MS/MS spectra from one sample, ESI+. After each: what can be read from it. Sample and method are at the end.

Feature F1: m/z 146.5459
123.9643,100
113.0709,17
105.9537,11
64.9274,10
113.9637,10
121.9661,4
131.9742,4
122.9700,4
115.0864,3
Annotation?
Reads as inorganic or metal-containing ion. (p = 0.80). tR 7.7 min.

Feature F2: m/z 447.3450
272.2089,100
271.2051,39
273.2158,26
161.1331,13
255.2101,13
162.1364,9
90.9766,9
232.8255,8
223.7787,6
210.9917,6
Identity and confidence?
Composition C28H47O4+; not identified further. This scan alone may not settle the call. Some main peaks are unassigned, so the spectrum may be mixed. tR 7.7 min.

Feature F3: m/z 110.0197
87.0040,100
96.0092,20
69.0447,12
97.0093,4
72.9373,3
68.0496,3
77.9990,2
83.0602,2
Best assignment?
Likely magnesium adduct ion: MgC2H4N3O+. This scan alone may not settle the call. (p = 0.90). tR 7.7 min.

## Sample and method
Sample origin: Ceratotherium simum
Instrument: Q Exactive
Sample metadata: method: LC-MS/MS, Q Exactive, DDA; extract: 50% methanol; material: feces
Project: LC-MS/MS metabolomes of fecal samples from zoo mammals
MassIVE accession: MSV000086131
